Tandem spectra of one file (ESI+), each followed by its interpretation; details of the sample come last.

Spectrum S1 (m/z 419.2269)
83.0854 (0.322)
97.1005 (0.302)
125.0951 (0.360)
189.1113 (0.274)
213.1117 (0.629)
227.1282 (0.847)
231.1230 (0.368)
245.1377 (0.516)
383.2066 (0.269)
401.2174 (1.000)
Ion formula probably C20H35O9+. Eluted at 208 s.
Fragment ions: 401.2174 C20H33O8+ loss of H2O; 383.2066 C20H31O7+ loss of 2 H2O; 245.1377 C12H21O5+; 231.1230 C11H19O5+; 227.1282 C12H19O4+; 213.1117 C11H17O4+; 189.1113 C9H17O4+; 125.0951 C8H13O+; 97.1005 C7H13+; 83.0854 C6H11+

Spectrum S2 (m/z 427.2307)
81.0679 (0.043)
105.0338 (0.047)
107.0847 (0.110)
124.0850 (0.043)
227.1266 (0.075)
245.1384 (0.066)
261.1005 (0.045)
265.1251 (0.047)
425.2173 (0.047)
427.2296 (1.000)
Composition C20H36NaO8+; not identified further. Another ion of the same compound would help confirm this. Eluted at 211 s.

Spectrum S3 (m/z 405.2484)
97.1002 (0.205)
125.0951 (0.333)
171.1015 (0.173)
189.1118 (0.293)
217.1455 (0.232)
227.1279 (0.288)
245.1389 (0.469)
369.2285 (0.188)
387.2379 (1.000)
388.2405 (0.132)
Ion formula probably C20H37O8+. Eluted at 213 s.
Fragment ions: 387.2379 C20H35O7+ loss of H2O; 369.2285 C20H33O6+ loss of 2 H2O; 245.1389 C12H21O5+; 227.1279 C12H19O4+; 189.1118 C9H17O4+; 171.1015 C9H15O3+; 125.0951 C8H13O+; 97.1002 C7H13+

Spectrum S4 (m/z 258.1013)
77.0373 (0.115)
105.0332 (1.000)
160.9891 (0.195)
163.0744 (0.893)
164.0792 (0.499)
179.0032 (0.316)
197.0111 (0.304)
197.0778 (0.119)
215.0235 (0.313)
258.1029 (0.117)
Probably not a sample metabolite as such: calcium adduct ion, CaC10H20NO4+. Estimated probability 0.52. Eluted at 213 s.

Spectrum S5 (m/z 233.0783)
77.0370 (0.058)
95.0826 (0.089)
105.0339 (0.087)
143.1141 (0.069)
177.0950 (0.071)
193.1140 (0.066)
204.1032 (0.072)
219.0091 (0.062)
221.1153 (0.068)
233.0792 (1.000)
Ion formula probably C11H14NaO4+. Eluted at 219 s.

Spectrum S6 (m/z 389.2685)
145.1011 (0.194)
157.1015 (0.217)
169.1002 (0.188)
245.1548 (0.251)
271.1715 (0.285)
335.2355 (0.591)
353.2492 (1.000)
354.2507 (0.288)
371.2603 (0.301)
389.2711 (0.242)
Composition C24H37O4+; not identified further. A better scan would help confirm this. Eluted at 220 s.

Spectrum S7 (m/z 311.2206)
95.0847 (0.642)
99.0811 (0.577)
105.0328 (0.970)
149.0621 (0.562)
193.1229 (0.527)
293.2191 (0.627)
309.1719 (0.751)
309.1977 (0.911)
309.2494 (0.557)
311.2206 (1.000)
Ion formula probably C18H31O4+. A better scan would help confirm this. Much of the strong signal is not assigned to this ion. Eluted at 224 s.

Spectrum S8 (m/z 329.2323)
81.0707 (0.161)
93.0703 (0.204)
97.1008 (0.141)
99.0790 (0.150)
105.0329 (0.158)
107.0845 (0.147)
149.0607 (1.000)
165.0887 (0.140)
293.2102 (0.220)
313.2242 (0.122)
Composition C18H33O5+; not identified further. A better scan would help confirm this. Eluted at 224 s.

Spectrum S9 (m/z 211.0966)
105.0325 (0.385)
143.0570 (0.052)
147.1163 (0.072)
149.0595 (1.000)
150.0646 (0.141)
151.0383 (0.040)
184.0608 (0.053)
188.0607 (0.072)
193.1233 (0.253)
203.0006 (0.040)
Ion C11H15O4+, likely [M+H]+ of C11H14O4; structure open. A better scan would help confirm this. Estimated probability 0.76. Eluted at 225 s.
Chance of each structure for C11H14O4 [M+H]+: 17% 2-(2-Hydroxyethoxy)ethyl benzoate, O=C(OCCOCCO)c1ccccc1; 3% 2-(methoxymethoxy)ethyl benzoate, COCOCCOC(=O)c1ccccc1; 80% none of these
Fragment ions: 151.0383 C8H7O3+ loss of C3H8O; 149.0595 C9H9O2+ loss of C2H6O2; 105.0325 C7H5O+

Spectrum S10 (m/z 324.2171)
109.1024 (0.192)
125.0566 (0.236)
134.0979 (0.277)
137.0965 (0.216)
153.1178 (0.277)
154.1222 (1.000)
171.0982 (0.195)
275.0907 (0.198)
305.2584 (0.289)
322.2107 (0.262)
Composition C18H30NO4+; not identified further. Much of the strong signal is not assigned to this ion. Eluted at 227 s.

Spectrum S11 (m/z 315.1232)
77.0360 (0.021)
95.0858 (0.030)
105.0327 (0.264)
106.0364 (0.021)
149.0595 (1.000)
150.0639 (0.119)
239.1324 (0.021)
[M+H]+ of C18H18O5, probably Diethylene glycol dibenzoate, O=C(OCCOCCOC(=O)c1ccccc1)c1ccccc1. A better scan would help confirm this. Estimated probability 0.87. Eluted at 227 s.
Chance of each structure for C18H18O5 [M+H]+: 87% Diethylene glycol dibenzoate, O=C(OCCOCCOC(=O)c1ccccc1)c1ccccc1; 13% none of these
Fragment ions: 149.0595 C9H9O2+; 105.0327 C7H5O+ benzoyl

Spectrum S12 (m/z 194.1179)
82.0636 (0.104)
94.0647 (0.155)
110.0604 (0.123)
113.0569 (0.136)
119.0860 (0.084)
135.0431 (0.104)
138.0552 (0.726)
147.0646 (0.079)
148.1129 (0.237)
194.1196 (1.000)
Neutral losses: CH2O2 to 148.1129, C4H8 to 138.0552, C3H9N to 135.0431, C2H5NO2 to 119.0860. Small ions: 138.0552 C7H8NO2+, 119.0860 C9H11+, 110.0604 C6H8NO+, 94.0647 C6H8N+. Formula: undetermined. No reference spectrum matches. Eluted at 228 s.

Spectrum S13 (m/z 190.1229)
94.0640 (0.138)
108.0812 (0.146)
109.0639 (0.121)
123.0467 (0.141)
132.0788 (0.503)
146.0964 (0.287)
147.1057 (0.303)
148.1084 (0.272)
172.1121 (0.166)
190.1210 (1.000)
Ion C12H16NO+, likely [M+H]+ of C12H15NO; structure open. Eluted at 228 s.

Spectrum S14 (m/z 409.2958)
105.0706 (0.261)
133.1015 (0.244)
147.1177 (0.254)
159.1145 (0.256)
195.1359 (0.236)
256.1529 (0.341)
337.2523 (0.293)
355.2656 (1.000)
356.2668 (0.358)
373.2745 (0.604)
Composition C24H41O5+; not identified further. A better scan would help confirm this. Eluted at 230 s.

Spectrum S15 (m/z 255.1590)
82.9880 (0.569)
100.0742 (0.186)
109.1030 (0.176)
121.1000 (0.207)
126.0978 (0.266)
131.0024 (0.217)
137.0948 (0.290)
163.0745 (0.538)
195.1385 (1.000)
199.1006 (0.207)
Ion formula probably C14H23O4+. Much of the strong signal is not assigned to this ion. Eluted at 231 s.

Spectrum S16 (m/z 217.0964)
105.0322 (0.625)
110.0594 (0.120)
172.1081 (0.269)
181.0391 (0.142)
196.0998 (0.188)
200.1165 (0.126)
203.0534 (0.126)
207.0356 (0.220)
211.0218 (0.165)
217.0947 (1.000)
Formula: undetermined. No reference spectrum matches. Eluted at 232 s.

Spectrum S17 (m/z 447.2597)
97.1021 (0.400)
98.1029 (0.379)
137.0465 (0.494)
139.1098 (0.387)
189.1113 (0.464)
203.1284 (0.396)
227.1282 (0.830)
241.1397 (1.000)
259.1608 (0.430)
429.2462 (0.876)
Neutral losses: H2O to 429.2462. Formula: undetermined. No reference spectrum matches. Eluted at 232 s.

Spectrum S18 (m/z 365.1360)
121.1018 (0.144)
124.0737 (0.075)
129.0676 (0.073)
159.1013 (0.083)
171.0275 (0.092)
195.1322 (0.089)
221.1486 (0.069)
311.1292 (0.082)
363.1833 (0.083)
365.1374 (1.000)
Ion formula probably C20H22NaO5+. A better scan would help confirm this. Eluted at 233 s.

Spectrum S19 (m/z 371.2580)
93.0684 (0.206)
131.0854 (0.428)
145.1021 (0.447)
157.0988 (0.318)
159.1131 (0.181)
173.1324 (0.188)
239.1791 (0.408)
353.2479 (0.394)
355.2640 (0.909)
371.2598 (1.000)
Composition C24H35O3+; not identified further. Eluted at 234 s.

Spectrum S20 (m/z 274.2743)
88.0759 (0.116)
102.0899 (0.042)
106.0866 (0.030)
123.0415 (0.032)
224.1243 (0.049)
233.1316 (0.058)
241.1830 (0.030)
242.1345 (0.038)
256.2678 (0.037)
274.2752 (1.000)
Composition C16H36NO2+; not identified further. Eluted at 234 s.

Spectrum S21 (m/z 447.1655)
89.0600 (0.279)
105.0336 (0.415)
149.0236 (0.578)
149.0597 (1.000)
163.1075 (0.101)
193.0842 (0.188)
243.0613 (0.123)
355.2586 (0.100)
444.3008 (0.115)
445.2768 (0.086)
Ion formula probably C23H27O9+. Estimated probability 0.63. Eluted at 235 s.
Fragment ions: 193.0842 C11H13O3+; 149.0597 C9H9O2+; 149.0236 C8H5O3+; 105.0336 C7H5O+; 89.0600 C4H9O2+

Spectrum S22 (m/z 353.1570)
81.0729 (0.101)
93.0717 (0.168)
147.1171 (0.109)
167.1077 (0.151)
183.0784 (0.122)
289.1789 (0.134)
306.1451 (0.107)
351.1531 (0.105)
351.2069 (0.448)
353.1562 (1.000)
Small ions: 147.1171 C11H15+. Formula: undetermined. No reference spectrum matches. Eluted at 240 s.

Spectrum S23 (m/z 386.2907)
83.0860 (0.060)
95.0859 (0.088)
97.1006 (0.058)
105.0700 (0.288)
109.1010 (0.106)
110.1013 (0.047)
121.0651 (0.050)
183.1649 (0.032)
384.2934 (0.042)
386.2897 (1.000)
Ion formula probably C21H40NO5+. Estimated probability 0.87. Eluted at 240 s.
Chance of each structure for C21H36O5 [M+NH4]+: 13% Carboprost, CCCCCC(C)(O)C=CC1C(O)CC(O)C1CC=CCCCC(=O)O; 87% none of these
Fragment ions: 386.2897 C21H40NO5+ (precursor); 121.0651 C8H9O+; 109.1010 C8H13+; 105.0700 C8H9+; 97.1006 C7H13+; 95.0859 C7H11+; 83.0860 C6H11+

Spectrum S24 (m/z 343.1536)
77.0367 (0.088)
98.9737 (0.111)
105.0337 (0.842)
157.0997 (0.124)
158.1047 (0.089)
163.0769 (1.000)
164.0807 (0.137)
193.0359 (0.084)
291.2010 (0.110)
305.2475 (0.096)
Composition C20H23O5+; not identified further. Eluted at 242 s.

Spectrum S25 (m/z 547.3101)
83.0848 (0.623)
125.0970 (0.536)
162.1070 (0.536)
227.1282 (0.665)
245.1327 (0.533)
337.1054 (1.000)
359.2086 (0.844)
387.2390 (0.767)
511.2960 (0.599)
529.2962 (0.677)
Neutral losses: H2O to 529.2962. Small ions: 83.0848 C6H11+. Formula: undetermined. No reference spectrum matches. Eluted at 243 s.

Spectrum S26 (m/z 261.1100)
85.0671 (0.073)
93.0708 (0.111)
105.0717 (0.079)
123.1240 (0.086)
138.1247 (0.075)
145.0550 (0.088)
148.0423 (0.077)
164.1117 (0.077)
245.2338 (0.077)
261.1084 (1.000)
Ion formula probably C13H18NaO4+. Eluted at 244 s.

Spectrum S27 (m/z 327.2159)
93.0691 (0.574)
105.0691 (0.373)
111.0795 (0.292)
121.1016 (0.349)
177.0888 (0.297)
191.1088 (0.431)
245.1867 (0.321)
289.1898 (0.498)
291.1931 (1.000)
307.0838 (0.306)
Ion formula probably C18H31O5+. Much of the strong signal is not assigned to this ion. Eluted at 244 s.

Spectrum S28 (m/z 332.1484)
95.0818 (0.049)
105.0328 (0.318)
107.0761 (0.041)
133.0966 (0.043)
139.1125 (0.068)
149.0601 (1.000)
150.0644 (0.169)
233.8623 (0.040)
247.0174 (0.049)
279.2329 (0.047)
[M+NH4]+ of C18H18O5; a weak lead is Diethylene glycol dibenzoate, O=C(OCCOCCOC(=O)c1ccccc1)c1ccccc1 or something close to it. Estimated probability 0.52. Eluted at 245 s.
Chance of each structure for C18H18O5 [M+NH4]+: 39% Diethylene glycol dibenzoate, O=C(OCCOCCOC(=O)c1ccccc1)c1ccccc1; 61% none of these
Fragment ions: 149.0601 C9H9O2+; 105.0328 C7H5O+

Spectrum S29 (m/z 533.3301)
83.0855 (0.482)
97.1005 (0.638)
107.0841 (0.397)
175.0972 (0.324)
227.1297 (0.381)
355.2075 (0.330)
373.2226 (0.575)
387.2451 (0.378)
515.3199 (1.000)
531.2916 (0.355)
Ion formula probably C27H49O10+. A better scan would help confirm this. Eluted at 247 s.

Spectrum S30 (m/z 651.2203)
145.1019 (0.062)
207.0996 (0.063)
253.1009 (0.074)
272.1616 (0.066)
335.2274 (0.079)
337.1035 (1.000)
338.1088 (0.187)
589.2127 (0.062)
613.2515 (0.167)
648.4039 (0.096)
Ion formula probably C36H36NaO10+. A better scan would help confirm this. Estimated probability 0.70. Eluted at 247 s.
Fragment ions: 337.1035 C18H18NaO5+; 253.1009 C20H13+; 207.0996 C10H16NaO3+

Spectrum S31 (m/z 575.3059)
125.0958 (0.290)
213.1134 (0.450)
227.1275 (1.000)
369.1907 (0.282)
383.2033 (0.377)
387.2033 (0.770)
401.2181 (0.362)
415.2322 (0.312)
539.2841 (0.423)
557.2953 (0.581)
Ion formula probably C28H47O12+. Eluted at 248 s.
Fragment ions: 557.2953 C28H45O11+ loss of H2O; 539.2841 C28H43O10+ loss of 2 H2O; 415.2322 C21H35O8+; 401.2181 C20H33O8+; 383.2033 C20H31O7+; 369.1907 C19H29O7+; 227.1275 C12H19O4+; 125.0958 C8H13O+

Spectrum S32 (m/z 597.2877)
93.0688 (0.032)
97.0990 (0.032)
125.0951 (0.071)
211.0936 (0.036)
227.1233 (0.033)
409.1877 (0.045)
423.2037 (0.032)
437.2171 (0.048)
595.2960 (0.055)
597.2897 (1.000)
Ion formula probably C28H46NaO12+. Another ion of the same compound would help confirm this. Eluted at 248 s.

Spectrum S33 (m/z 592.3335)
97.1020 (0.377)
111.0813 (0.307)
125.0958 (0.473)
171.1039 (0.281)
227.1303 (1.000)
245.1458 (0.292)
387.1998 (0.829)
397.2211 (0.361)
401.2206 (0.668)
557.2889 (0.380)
Ion formula probably C28H50NO12+. Estimated probability 0.58. Eluted at 249 s.
Fragment ions: 397.2211 C21H33O7+; 387.1998 C19H31O8+; 227.1303 C15H17NO+•; 171.1039 C12H13N+•; 125.0958 C8H13O+; 97.1020 C7H13+

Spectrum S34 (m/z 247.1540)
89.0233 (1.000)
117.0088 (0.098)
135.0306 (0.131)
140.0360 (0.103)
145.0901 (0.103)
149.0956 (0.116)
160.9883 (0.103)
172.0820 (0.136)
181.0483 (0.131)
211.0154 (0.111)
Ion C12H23O5+, likely [M+H]+ of C12H22O5; structure open. Estimated probability 0.82. Eluted at 252 s.
Chance of each structure for C12H22O5 [M+H]+: 29% butyl 2-(2-butoxy-2-oxoethoxy)acetate, CCCCOC(=O)COCC(=O)OCCCC; 11% dibutyl (s)-malate, CCCCOC(=O)CC(O)C(=O)OCCCC; 3% dibutan-2-yl 2-hydroxybutanedioate, CCC(C)OC(=O)CC(O)C(=O)OC(C)CC; 57% none of these
Fragment ions: 149.0956 C10H13O+ loss of C2H10O4; 89.0233 C3H5O3+

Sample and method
Source: Homo sapiens
Acquired on: maXis
Preparation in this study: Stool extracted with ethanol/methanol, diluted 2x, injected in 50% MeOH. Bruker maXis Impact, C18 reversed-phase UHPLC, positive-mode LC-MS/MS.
This injection: clinical group: vaginal birth; material: stool; treatment: antibiotic use within <1 month; extract: 90% EtOH
Study: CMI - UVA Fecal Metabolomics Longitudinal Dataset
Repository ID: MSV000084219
